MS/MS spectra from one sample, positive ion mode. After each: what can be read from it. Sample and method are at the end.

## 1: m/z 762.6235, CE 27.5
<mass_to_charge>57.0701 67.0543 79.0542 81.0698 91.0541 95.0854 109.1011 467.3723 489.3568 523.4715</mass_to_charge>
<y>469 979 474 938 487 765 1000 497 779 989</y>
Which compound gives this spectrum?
Fragments with one fitting formula: 109.1011 C8H13+, 95.0854 C7H11+, 91.0541 C7H7+, 81.0698 C6H9+, 79.0542 C6H7+, 67.0543 C5H7+, 57.0701 C4H9+. No formula scored well. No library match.

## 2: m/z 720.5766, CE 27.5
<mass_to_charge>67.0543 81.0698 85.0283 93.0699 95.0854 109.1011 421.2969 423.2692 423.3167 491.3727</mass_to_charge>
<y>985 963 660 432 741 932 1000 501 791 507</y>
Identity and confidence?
Candidate ion formulas, none certain: C43H78NO7+, score 0.58. Top candidate: [M+H]+ of C43H77NO7. Assuming C43H78NO7+: fragments: 491.3727 C30H51O5+, 109.1011 C8H13+, 95.0854 C7H11+, 93.0699 C7H9+, 85.0283 C4H5O2+, 81.0698 C6H9+, 67.0543 C5H7+. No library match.

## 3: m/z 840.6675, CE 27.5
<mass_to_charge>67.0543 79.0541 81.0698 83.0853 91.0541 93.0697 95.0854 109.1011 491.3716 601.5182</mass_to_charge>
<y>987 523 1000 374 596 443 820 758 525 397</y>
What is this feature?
Fragments with one fitting formula: 109.1011 C8H13+, 95.0854 C7H11+, 93.0697 C7H9+, 91.0541 C7H7+, 83.0853 C6H11+, 81.0698 C6H9+, 79.0541 C6H7+, 67.0543 C5H7+. No formula scored well. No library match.

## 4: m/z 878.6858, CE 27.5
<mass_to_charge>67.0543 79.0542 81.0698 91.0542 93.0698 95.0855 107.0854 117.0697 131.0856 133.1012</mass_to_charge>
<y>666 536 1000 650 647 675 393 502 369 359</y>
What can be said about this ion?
Fragments with one fitting formula: 133.1012 C10H13+, 131.0856 C10H11+, 117.0697 C9H9+, 107.0854 C8H11+, 95.0855 C7H11+, 93.0698 C7H9+, 91.0542 C7H7+, 81.0698 C6H9+, 79.0542 C6H7+, 67.0543 C5H7+. No formula scored well. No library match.

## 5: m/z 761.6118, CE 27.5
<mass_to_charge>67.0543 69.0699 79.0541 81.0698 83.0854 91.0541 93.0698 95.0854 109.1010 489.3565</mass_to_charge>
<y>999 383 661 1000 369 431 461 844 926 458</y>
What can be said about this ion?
Fragments with one fitting formula: 109.1010 C8H13+, 95.0854 C7H11+, 93.0698 C7H9+, 91.0541 C7H7+, 83.0854 C6H11+, 81.0698 C6H9+, 79.0541 C6H7+, 69.0699 C5H9+, 67.0543 C5H7+. No formula scored well. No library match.

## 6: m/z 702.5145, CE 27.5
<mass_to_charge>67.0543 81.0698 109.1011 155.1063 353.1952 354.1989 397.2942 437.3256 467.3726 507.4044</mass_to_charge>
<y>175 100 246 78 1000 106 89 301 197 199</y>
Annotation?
Candidate ion formulas, none certain: C38H72NO10+, score 0.85. Assuming C38H72NO10+: assigned ions: 507.4044 C31H55O5+, 467.3726 C28H51O5+, 437.3256 C26H45O5+, 397.2942 C23H41O5+, 353.1952 C19H29O6+, 155.1063 C9H15O2+, 109.1011 C8H13+, 81.0698 C6H9+, 67.0543 C5H7+. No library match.

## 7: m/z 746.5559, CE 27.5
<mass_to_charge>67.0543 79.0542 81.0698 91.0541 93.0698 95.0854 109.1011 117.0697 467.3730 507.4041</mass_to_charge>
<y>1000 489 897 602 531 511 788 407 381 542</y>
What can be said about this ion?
Candidate ion formulas, none certain: C44H76NO8+, score 0.87. Top candidate: [M+H]+ of C44H75NO8. Assuming C44H76NO8+: fragment formulas: 507.4041 C31H55O5+, 467.3730 C28H51O5+, 117.0697 C9H9+, 109.1011 C8H13+, 95.0854 C7H11+, 93.0698 C7H9+, 91.0541 C7H7+, 81.0698 C6H9+, 79.0542 C6H7+, 67.0543 C5H7+. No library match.

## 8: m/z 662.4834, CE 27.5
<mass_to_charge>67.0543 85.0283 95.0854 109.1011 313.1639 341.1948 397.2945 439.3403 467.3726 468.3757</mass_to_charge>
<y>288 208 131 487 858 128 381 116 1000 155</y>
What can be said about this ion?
Candidate ion formulas, none certain: C35H68NO10+, score 0.69. Top candidate: [M+NH4]+ of C35H64O10. Assuming C35H68NO10+: fragment formulas: 467.3726 C28H51O5+, 439.3403 C26H47O5+, 397.2945 C23H41O5+, 341.1948 C18H29O6+, 313.1639 C16H25O6+, 109.1011 C8H13+, 95.0854 C7H11+, 85.0283 C4H5O2+, 67.0543 C5H7+. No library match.

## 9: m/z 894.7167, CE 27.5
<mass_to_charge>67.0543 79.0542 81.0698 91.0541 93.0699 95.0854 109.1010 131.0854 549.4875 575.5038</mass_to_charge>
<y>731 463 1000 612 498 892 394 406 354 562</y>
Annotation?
Fragments with one fitting formula: 131.0854 C10H11+, 109.1010 C8H13+, 95.0854 C7H11+, 93.0699 C7H9+, 91.0541 C7H7+, 81.0698 C6H9+, 79.0542 C6H7+, 67.0543 C5H7+. No formula scored well. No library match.

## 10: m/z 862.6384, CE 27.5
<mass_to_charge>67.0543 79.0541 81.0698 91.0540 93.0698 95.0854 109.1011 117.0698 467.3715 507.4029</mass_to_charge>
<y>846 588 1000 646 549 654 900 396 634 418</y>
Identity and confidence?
Fragments with one fitting formula: 117.0698 C9H9+, 109.1011 C8H13+, 95.0854 C7H11+, 93.0698 C7H9+, 91.0540 C7H7+, 81.0698 C6H9+, 79.0541 C6H7+, 67.0543 C5H7+. No formula scored well. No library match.

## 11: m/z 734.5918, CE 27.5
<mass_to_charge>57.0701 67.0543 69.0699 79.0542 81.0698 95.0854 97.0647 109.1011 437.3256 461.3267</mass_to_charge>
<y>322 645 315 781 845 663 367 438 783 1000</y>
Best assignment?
Candidate ion formulas, none certain: C44H80NO7+, score 0.90. Top candidate: [M+H]+ of C44H79NO7. Assuming C44H80NO7+: fragment formulas: 461.3267 C28H45O5+, 437.3256 C26H45O5+, 109.1011 C8H13+, 97.0647 C6H9O+, 95.0854 C7H11+, 81.0698 C6H9+, 79.0542 C6H7+, 69.0699 C5H9+, 67.0543 C5H7+, 57.0701 C4H9+. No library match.

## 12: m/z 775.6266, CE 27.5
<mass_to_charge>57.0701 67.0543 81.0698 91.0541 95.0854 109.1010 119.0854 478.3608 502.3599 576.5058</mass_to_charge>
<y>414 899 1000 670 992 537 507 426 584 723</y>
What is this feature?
Ion formula probably C47H84NO7+.

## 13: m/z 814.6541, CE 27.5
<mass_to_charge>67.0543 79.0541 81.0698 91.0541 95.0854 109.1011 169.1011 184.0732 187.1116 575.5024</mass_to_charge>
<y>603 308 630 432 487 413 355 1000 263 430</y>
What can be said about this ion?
Fragments with one fitting formula: 169.1011 C13H13+, 109.1011 C8H13+, 95.0854 C7H11+, 91.0541 C7H7+, 81.0698 C6H9+, 79.0541 C6H7+, 67.0543 C5H7+. No formula scored well. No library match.

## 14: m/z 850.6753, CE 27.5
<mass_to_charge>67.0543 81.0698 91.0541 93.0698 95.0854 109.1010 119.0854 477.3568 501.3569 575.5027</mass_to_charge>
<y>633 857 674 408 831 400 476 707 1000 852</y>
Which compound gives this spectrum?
Fragments with one fitting formula: 119.0854 C9H11+, 109.1010 C8H13+, 95.0854 C7H11+, 93.0698 C7H9+, 91.0541 C7H7+, 81.0698 C6H9+, 67.0543 C5H7+. No formula scored well. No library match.

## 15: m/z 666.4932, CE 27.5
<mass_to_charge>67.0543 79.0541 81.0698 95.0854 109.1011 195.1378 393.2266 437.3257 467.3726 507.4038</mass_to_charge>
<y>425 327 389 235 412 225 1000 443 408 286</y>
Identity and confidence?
Ion C38H68NO8+, likely [M+NH4]+ of C38H64O8; structure open. Confidence 0.85.
Peak assignments: 507.4038 = C31H55O5+ | 467.3726 = C28H51O5+ | 437.3257 = C26H45O5+ | 393.2266 = C22H33O6+ | 195.1378 = C12H19O2+ | 109.1011 = C8H13+ | 95.0854 = C7H11+ | 81.0698 = C6H9+ | 79.0541 = C6H7+ | 67.0543 = C5H7+
